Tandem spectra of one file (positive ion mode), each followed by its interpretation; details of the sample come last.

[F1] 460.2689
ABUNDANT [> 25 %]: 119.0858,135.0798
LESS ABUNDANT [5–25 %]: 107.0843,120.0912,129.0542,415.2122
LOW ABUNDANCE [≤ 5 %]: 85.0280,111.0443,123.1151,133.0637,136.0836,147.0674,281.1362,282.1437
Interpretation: Fragments with one fitting formula: 119.0858 C9H11+. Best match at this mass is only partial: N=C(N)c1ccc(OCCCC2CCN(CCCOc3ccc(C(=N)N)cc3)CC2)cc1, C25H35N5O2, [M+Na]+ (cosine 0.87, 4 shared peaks). Retention 377 s.

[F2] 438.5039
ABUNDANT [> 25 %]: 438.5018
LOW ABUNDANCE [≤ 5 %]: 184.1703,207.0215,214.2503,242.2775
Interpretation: Best ion formula, uncertain: C30H64N+. Retention 411 s.

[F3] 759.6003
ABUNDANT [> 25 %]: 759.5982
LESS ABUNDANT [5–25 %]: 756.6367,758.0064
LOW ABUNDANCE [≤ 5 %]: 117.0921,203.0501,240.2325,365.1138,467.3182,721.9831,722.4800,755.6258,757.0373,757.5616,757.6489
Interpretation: No annotation. Retention 663 s.

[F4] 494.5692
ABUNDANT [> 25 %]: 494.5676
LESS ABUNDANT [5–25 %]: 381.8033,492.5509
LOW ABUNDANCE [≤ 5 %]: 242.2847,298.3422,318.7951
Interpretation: Likely inorganic or metal-containing ion. Retention 652 s.

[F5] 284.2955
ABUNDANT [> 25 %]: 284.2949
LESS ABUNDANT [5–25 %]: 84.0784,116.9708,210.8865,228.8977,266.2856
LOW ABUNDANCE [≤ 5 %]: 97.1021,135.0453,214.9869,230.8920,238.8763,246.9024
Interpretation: Best ion formula, uncertain: C18H38NO+. Retention 585 s.

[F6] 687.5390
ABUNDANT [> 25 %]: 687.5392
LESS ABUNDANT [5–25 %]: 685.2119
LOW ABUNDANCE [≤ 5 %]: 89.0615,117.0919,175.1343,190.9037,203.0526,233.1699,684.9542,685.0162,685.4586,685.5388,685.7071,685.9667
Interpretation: Fragments with one fitting formula: 117.0919 C6H13O2+. Retention 625 s.

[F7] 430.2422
ABUNDANT [> 25 %]: 159.0649 [C7H11O4+ (piece *CCOC(=O)CCC(=O)OC)],216.1236 [C10H18NO4+]
LESS ABUNDANT [5–25 %]: 123.1188,217.1258,242.1375 [C12H20NO4+],430.2411 [C21H36NO8+ precursor]
LOW ABUNDANCE [≤ 5 %]: 115.0370
Interpretation: [M+H]+ of C21H35NO8, probably COC(=O)CCC(=O)OCCN1C(C)(C)CC(OC(=O)CCC(=O)OC)CC1(C)C. Class: Carboxylic acids and derivatives. Retention 232 s.
Ranked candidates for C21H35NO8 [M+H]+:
  COC(=O)CCC(=O)OCCN1C(C)(C)CC(OC(=O)CCC(=O)OC)CC1(C)C, p=0.78
  not listed, p=0.22

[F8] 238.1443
ABUNDANT [> 25 %]: 178.1231 [C11H16NO+]
LESS ABUNDANT [5–25 %]: 109.0664,119.0877,136.1117 [C9H14N+],137.0960 [C9H13O+],148.0752 [C9H10NO+],179.1271,238.1434 [C13H20NO3+ precursor]
LOW ABUNDANCE [≤ 5 %]: 91.0579,120.0799 [C8H10N+],135.1021,149.0110,149.0837,150.1258
Interpretation: C13H20NO3+; most likely C13H19NO3 as [M+H]+. No structure assigned. Retention 325 s.

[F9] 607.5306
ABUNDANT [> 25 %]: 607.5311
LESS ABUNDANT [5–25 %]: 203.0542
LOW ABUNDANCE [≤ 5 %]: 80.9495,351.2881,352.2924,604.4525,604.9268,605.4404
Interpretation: Best ion formula, uncertain: C38H71O5+. Retention 682 s.

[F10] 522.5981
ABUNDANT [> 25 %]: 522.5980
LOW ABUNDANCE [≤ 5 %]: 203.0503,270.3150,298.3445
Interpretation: The ion is C36H76N+. Retention 612 s.

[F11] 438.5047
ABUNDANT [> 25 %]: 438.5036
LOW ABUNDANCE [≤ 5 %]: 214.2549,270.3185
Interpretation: Best ion formula, uncertain: C30H64N+. Retention 585 s.

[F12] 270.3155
ABUNDANT [> 25 %]: 158.1902 [C10H24N+],270.3154 [C18H40N+ precursor]
LOW ABUNDANCE [≤ 5 %]: 156.1755 [C10H22N+],159.1947
Interpretation: [M]+ of C18H40N, probably Dimethyldioctylammonium, CCCCCCCC[N+](C)(C)CCCCCCCC. Class: Organonitrogen compounds. Retention 398 s.
Ranked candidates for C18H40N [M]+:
  Dimethyldioctylammonium, CCCCCCCC[N+](C)(C)CCCCCCCC, p=0.83
  not listed, p=0.17

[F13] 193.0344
ABUNDANT [> 25 %]: 68.9972 [C3HO2+],111.0075 [C5H3O3+],129.0181 [C5H5O4+],138.0663,139.0030
LESS ABUNDANT [5–25 %]: 87.0082 [C3H3O3+],110.0728,115.0021 [C4H3O4+],123.0415
LOW ABUNDANCE [≤ 5 %]: 123.0164
Interpretation: [M+H]+ of C6H8O7, probably Citric acid, O=C(O)CC(O)(CC(=O)O)C(=O)O. Class: Carboxylic acids and derivatives. Retention 22 s.
Ranked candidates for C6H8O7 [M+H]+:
  Citric acid, O=C(O)CC(O)(CC(=O)O)C(=O)O, p=0.83
  not listed, p=0.17

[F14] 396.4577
ABUNDANT [> 25 %]: 396.4568 [C27H58N+ precursor]
LESS ABUNDANT [5–25 %]: 256.2991 [C17H38N+],284.3322 [C19H42N+]
LOW ABUNDANCE [≤ 5 %]: 144.1745 [C9H22N+],156.1771,184.2053 [C12H26N+],254.2850 [C17H36N+],285.3317
Interpretation: [M]+ of C27H58N; a weak lead is decyl-methyl-dioctylazanium, CCCCCCCCCC[N+](C)(CCCCCCCC)CCCCCCCC or something close to it. Class: Organonitrogen compounds. Retention 529 s.
Ranked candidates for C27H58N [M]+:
  decyl-methyl-dioctylazanium, CCCCCCCCCC[N+](C)(CCCCCCCC)CCCCCCCC, p=0.58
  not listed, p=0.42

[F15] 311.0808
ABUNDANT [> 25 %]: 108.0445 [C6H6NO+],156.0113 [C6H6NO2S+ (piece *S(=O)(=O)c1ccc(N)cc1)],156.0766 [C6H10N3O2+ (piece *Nc1cc(OC)nc(OC)n1)]
LESS ABUNDANT [5–25 %]: 92.0498 [C6H6N+ (piece *c1ccc(N)cc1)],154.0611 [C6H8N3O2+ (piece *Nc1cc(OC)nc(OC)n1)],155.0692,157.0802,173.0592,218.0225 [C6H8N3O4S+ (piece *S(=O)(=O)Nc1cc(OC)nc(OC)n1)],245.1026 [C12H13N4O2+],311.0812 [C12H15N4O4S+ precursor]
LOW ABUNDANCE [≤ 5 %]: 127.0501,141.0526,230.0802
Interpretation: [M+H]+ of C12H14N4O4S, probably Sulfadimethoxine, COc1cc(NS(=O)(=O)c2ccc(N)cc2)nc(OC)n1. Class: Benzene and substituted derivatives. Retention 260 s.
Ranked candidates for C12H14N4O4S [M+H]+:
  Sulfadimethoxine, COc1cc(NS(=O)(=O)c2ccc(N)cc2)nc(OC)n1, p=0.79
  sulphamoprine, COc1cc(OC)nc(NS(=O)(=O)c2ccc(N)cc2)n1, p=0.09
  Sulfadoxine, COc1ncnc(NS(=O)(=O)c2ccc(N)cc2)c1OC, p=0.05
  not listed, p=0.07

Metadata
Source given for the study: food metagenome
Acquired on: maXis
Preparation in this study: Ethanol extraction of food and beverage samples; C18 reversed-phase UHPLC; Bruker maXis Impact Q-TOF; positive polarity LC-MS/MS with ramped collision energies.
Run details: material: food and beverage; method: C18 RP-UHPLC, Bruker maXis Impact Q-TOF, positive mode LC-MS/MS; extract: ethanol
Title: Global Foodomics dataset 3500
MassIVE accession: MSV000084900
